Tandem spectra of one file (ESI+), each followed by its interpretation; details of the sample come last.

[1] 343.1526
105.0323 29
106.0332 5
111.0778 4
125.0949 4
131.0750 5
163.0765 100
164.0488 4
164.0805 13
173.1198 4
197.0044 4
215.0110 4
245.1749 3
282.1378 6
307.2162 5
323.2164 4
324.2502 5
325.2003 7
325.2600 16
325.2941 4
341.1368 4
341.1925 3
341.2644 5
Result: Tentatively Di(propylene glycol) dibenzoate, CC(COCC(C)OC(=O)c1ccccc1)OC(=O)c1ccccc1 (C20H22O5, [M+H]+). This scan alone may not settle the call. Estimated probability 0.58. Retention time: 5.4 min.
Possible structures for C20H22O5 [M+H]+ (probability): Di(propylene glycol) dibenzoate, CC(COCC(C)OC(=O)c1ccccc1)OC(=O)c1ccccc1 (0.58); 3-(3-benzoyloxypropoxy)propyl benzoate, O=C(OCCCOCCCOC(=O)c1ccccc1)c1ccccc1 (0.04); 2-(2-benzoyloxypropoxy)propyl benzoate, CC(COC(=O)c1ccccc1)OCC(C)OC(=O)c1ccccc1 (0.04); none of these (0.34)
Fragment ions: 163.0765 C10H11O2+; 125.0949 C8H13O+; 105.0323 C7H5O+

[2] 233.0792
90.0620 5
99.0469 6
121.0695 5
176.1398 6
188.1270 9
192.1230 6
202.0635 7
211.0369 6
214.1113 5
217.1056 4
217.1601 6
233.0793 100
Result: Best ion formula, uncertain: C11H14NaO4+. Another ion of the same compound would help confirm this. Retention time: 5.4 min.

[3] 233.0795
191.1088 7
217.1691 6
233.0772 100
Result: Best ion formula, uncertain: C11H14NaO4+. Another ion of the same compound would help confirm this. Retention time: 5.5 min.

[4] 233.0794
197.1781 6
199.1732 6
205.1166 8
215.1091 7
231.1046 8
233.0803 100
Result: Best ion formula, uncertain: C11H14NaO4+. This scan alone may not settle the call. Retention time: 5.5 min.

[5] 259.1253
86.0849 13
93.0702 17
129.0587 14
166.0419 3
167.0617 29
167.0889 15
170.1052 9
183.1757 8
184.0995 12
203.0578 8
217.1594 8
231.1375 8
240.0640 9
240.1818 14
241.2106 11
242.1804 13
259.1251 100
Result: Ranked ion formulas (unconfirmed): C15H19N2S+, score 0.24. Retention time: 5.6 min.

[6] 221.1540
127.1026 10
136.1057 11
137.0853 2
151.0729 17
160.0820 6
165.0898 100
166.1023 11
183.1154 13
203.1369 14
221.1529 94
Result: Best ion formula, uncertain: C14H21O2+. Estimated probability 0.59. Retention time: 5.6 min.
Possible structures for C14H20O2 [M+H]+ (probability): 2,2,5,7,8-Pentamethyl-6-chromanol, Cc1c(C)c2c(c(C)c1O)CCC(C)(C)O2 (0.26); none of these (0.74)
Fragment ions: 221.1529 C14H21O2+ (precursor); 165.0898 C10H13O2+

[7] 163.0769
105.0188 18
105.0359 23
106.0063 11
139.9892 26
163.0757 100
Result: Best ion formula, uncertain: C10H11O2+. This scan alone may not settle the call. Retention time: 5.6 min.

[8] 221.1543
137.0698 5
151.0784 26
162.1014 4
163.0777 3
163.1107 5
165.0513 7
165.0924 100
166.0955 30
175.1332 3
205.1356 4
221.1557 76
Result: Ranked ion formulas (unconfirmed): C14H21O2+, score 0.23. Precursor loses C4H8 to 165.0924. Retention time: 5.7 min.

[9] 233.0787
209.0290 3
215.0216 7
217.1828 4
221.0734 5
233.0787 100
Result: Best ion formula, uncertain: C11H14NaO4+. This scan alone may not settle the call. Retention time: 5.7 min.

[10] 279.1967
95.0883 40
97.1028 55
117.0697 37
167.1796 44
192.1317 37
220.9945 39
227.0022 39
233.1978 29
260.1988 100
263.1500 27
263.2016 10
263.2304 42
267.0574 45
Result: By mass alone: 167.1796 C12H23+, 97.1028 C7H13+. Retention time: 5.7 min.

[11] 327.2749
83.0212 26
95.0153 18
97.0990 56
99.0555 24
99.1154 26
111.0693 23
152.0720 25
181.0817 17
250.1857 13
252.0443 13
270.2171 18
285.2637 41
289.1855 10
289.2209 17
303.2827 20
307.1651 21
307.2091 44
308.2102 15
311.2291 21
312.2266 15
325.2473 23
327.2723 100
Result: Precursor loses C2H2O to 285.2637. By mass alone: 99.1154 C7H15+. Retention time: 5.8 min.

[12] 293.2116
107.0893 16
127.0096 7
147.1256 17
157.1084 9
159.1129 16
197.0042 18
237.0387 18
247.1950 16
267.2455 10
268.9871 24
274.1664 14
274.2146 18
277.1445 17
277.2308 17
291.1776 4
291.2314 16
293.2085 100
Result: Best ion formula, uncertain: C18H29O3+. This scan alone may not settle the call. Some main peaks are unassigned, so the spectrum may be mixed. Retention time: 5.8 min.

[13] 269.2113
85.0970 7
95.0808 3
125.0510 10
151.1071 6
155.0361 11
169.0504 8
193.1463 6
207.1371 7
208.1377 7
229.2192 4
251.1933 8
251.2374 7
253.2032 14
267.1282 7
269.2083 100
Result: Best ion formula, uncertain: C16H29O3+. This scan alone may not settle the call. Retention time: 5.9 min.

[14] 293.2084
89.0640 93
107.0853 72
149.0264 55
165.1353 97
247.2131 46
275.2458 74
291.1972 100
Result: Best ion formula, uncertain: C18H29O3+. This scan alone may not settle the call. Retention time: 5.9 min.

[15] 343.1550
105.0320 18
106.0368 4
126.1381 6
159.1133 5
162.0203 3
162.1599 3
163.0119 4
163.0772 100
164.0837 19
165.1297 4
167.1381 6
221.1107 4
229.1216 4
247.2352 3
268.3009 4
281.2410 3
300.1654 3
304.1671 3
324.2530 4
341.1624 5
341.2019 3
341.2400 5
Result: Likely Di(propylene glycol) dibenzoate, CC(COCC(C)OC(=O)c1ccccc1)OC(=O)c1ccccc1 or a close isomer (C20H22O5, [M+H]+). This scan alone may not settle the call. Estimated probability 0.79. Retention time: 5.9 min.
Possible structures for C20H22O5 [M+H]+ (probability): Di(propylene glycol) dibenzoate, CC(COCC(C)OC(=O)c1ccccc1)OC(=O)c1ccccc1 (0.39); 2-(2-benzoyloxypropoxy)propyl benzoate, CC(COC(=O)c1ccccc1)OCC(C)OC(=O)c1ccccc1 (0.09); 3-(3-benzoyloxypropoxy)propyl benzoate, O=C(OCCCOCCCOC(=O)c1ccccc1)c1ccccc1 (0.08); 2-(1-benzoyloxypropan-2-yloxy)propyl benzoate, CC(COC(=O)c1ccccc1)OC(C)COC(=O)c1ccccc1 (0.07); none of these (0.37)
Fragment ions: 229.1216 C15H17O2+; 163.0772 C10H11O2+; 105.0320 C7H5O+

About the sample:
Instrument: maXis
Study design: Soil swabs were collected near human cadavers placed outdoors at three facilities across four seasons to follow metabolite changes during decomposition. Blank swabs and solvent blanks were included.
Run type: blank
Method: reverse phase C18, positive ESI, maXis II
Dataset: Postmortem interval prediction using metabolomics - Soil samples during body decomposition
